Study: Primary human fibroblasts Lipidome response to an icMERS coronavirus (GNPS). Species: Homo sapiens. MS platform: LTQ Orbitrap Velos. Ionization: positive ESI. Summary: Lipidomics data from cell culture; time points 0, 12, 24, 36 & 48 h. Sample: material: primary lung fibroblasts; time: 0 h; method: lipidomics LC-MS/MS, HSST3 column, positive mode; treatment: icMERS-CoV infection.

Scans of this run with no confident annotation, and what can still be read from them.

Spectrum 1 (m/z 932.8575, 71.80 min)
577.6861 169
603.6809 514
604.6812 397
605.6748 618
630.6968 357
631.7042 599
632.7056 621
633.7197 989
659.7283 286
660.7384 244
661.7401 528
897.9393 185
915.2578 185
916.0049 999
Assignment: Tentative composition C59H112NO6+. The selected precursor is its M+2 isotope peak.

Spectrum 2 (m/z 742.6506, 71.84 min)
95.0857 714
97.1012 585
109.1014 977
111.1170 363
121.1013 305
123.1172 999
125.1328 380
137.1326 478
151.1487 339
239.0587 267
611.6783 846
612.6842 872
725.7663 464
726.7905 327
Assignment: Tentative composition C51H84NO2+. A better scan would help confirm this.
Fragment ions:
- m/z 95.0857 C7H11+
- m/z 97.1012 C7H13+
- m/z 109.1014 C8H13+
- m/z 111.1170 C8H15+
- m/z 121.1013 C9H13+
- m/z 123.1172 C9H15+
- m/z 125.1328 C9H17+
- m/z 137.1326 C10H17+
- m/z 151.1487 C11H19+

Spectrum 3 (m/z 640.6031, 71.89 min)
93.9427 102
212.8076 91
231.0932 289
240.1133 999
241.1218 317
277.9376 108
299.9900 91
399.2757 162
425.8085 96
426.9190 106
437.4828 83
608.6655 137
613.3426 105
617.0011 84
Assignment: Tentative composition C43H78NO2+. A better scan would help confirm this.

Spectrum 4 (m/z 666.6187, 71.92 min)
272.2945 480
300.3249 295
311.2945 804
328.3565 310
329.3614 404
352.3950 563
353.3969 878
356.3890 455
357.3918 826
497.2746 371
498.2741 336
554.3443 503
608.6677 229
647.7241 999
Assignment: Tentative composition C45H80NO2+. A better scan would help confirm this.

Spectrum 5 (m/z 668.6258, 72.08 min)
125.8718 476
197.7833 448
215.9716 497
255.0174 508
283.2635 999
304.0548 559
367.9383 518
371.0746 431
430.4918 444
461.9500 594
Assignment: Tentative composition C45H80NO2+. The selected precursor is its M+2 isotope peak.

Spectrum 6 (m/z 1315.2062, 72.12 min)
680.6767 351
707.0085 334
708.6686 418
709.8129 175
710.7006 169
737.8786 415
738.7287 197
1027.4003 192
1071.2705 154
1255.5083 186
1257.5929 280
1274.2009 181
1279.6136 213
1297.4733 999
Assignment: Tentative composition C90H156NO4+. This ion alone may not settle the call.

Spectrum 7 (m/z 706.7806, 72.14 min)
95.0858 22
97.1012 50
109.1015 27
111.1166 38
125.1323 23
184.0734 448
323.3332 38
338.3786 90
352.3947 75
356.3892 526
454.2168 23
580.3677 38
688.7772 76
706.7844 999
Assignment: Fragments with one fitting formula: 111.1166 C8H15+, 109.1015 C8H13+, 97.1012 C7H13+. Formula: undetermined. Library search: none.

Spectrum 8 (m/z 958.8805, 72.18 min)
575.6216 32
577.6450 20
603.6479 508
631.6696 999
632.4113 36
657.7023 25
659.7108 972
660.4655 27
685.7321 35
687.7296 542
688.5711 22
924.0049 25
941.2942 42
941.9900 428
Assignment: Tentative composition C61H116NO6+. A better scan would help confirm this.
Fragment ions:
- m/z 603.6479 C42H83O+
- m/z 659.7108 C46H91O+

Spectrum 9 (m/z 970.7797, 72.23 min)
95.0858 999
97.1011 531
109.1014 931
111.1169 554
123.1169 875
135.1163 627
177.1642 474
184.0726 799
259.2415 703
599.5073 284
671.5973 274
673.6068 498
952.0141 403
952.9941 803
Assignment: Fragments with one fitting formula: 135.1163 C10H15+, 123.1169 C9H15+, 111.1169 C8H15+, 109.1014 C8H13+, 97.1011 C7H13+, 95.0858 C7H11+. Formula: undetermined. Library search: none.

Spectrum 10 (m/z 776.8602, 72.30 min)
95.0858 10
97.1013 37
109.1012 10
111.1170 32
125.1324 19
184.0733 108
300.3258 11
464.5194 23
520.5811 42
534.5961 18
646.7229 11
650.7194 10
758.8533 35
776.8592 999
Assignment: Fragments with one fitting formula: 125.1324 C9H17+, 111.1170 C8H15+, 109.1012 C8H13+, 97.1013 C7H13+, 95.0858 C7H11+. Formula: undetermined. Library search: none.

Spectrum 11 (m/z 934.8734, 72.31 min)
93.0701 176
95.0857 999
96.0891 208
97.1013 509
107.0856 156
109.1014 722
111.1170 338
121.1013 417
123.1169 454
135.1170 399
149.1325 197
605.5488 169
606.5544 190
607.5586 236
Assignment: Tentative composition C59H114NO6+.

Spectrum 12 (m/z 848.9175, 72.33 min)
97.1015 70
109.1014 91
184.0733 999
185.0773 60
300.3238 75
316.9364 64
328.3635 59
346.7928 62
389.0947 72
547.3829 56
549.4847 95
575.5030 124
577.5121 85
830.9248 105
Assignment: Fragments with one fitting formula: 109.1014 C8H13+, 97.1015 C7H13+. Formula: undetermined. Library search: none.

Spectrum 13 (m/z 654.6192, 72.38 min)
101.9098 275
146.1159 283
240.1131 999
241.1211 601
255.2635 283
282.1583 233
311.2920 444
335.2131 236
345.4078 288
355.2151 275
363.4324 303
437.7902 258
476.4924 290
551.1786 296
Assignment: Tentative composition C44H80NO2+. A better scan would help confirm this.

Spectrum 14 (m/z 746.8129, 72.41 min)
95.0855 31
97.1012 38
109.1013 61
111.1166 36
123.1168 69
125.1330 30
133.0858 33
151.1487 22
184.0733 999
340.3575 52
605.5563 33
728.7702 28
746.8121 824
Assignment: Fragments with one fitting formula: 123.1168 C9H15+, 109.1013 C8H13+. Formula: undetermined. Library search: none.

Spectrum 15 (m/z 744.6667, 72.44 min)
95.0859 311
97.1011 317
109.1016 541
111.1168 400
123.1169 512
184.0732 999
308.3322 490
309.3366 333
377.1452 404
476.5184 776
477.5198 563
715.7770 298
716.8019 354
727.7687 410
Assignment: Fragments with one fitting formula: 123.1169 C9H15+, 111.1168 C8H15+, 109.1016 C8H13+, 97.1011 C7H13+, 95.0859 C7H11+. Formula: undetermined. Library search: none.

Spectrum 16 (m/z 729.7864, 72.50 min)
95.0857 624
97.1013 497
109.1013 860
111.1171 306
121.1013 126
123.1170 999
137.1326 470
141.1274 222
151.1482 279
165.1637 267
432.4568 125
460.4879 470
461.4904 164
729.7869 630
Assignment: Tentative formulas, best first: C51H101O+ (77% of fragment height). If right, neutral C51H100O, [M+H]+. Assuming C51H101O+: fragment formulas: 165.1637 C12H21+, 151.1482 C11H19+, 141.1274 C9H17O+, 137.1326 C10H17+, 123.1170 C9H15+, 121.1013 C9H13+, 111.1171 C8H15+, 109.1013 C8H13+, 97.1013 C7H13+, 95.0857 C7H11+. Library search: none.

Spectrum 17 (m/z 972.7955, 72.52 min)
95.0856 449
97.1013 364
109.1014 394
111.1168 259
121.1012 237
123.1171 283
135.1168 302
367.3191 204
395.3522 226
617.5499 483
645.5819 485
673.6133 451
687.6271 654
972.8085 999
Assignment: Fragments with one fitting formula: 135.1168 C10H15+, 123.1171 C9H15+, 121.1012 C9H13+, 111.1168 C8H15+, 109.1014 C8H13+, 97.1013 C7H13+, 95.0856 C7H11+. Formula: undetermined. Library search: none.

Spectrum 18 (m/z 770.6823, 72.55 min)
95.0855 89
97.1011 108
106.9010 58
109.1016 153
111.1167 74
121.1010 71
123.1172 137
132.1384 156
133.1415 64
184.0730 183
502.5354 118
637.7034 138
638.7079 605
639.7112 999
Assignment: Fragments with one fitting formula: 132.1384 C7H18NO+, 123.1172 C9H15+, 121.1010 C9H13+, 111.1167 C8H15+, 109.1016 C8H13+, 97.1011 C7H13+, 95.0855 C7H11+. Formula: undetermined. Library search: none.

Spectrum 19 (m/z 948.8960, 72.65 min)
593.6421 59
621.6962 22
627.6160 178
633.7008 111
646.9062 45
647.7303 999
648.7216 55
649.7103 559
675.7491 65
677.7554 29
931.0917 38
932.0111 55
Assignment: Tentative composition C60H118NO6+. Likely class: Glycerolipids. A better scan would help confirm this.

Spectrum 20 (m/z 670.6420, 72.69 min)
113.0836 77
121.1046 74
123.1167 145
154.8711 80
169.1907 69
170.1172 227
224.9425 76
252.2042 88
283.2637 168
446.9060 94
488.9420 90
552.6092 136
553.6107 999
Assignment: Reads as inorganic or metal-containing ion.

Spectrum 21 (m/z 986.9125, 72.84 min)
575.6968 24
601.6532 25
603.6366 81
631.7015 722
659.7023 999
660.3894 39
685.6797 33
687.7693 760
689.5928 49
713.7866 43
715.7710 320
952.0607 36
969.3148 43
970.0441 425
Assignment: Tentative composition C63H120NO6+.

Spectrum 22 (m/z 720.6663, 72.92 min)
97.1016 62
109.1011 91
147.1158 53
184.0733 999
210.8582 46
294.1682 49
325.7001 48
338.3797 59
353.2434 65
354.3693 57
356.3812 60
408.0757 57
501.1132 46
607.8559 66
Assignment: Fragments with one fitting formula: 109.1011 C8H13+, 97.1016 C7H13+. Formula: undetermined. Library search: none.

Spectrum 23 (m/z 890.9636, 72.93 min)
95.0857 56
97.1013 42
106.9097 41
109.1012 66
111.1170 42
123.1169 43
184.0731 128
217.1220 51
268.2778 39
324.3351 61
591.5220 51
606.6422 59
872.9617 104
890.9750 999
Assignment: Fragments with one fitting formula: 123.1169 C9H15+, 111.1170 C8H15+, 109.1012 C8H13+, 97.1013 C7H13+, 95.0857 C7H11+. Formula: undetermined. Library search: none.

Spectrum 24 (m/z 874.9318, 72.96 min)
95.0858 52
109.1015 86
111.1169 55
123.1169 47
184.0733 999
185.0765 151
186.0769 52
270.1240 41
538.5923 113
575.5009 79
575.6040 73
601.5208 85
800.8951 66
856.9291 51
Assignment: Fragments with one fitting formula: 111.1169 C8H15+, 109.1015 C8H13+, 95.0858 C7H11+. Formula: undetermined. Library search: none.

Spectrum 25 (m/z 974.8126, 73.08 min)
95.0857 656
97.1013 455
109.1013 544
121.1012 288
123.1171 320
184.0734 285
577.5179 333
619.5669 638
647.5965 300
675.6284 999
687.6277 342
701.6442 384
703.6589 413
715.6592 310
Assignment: Tentative composition C63H108NO6+.
Fragment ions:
- m/z 95.0857 C7H11+
- m/z 97.1013 C7H13+
- m/z 109.1013 C8H13+
- m/z 121.1012 C9H13+
- m/z 123.1171 C9H15+
- m/z 184.0734 C9H12O4+•
- m/z 577.5179 C37H69O4+
- m/z 619.5669 C40H75O4+
- m/z 647.5965 C42H79O4+
- m/z 675.6284 C44H83O4+
- m/z 687.6277 C45H83O4+
- m/z 701.6442 C46H85O4+
- m/z 703.6589 C46H87O4+
- m/z 715.6592 C47H87O4+

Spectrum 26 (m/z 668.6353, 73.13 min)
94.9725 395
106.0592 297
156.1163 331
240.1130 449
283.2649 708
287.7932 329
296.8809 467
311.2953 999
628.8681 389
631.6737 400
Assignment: A weak lead: CE 18:1, C45H78O2, [M+NH4]+.

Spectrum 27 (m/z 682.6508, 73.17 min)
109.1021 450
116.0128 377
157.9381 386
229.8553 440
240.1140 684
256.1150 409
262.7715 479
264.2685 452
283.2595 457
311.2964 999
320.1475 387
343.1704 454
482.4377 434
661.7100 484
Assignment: Tentative composition C46H84NO2+.

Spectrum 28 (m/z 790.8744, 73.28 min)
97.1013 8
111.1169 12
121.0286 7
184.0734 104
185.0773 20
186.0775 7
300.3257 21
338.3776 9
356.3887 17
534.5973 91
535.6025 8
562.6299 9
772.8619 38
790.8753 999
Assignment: Losses from the precursor: H2O to 772.8619. Fragments with one fitting formula: 111.1169 C8H15+, 97.1013 C7H13+. Formula: undetermined. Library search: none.

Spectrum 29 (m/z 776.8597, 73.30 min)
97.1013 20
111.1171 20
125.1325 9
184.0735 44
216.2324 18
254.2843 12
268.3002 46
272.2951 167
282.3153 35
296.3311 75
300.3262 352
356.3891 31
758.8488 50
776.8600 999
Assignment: Losses from the precursor: H2O to 758.8488. Fragments with one fitting formula: 111.1171 C8H15+, 97.1013 C7H13+. Formula: undetermined. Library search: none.
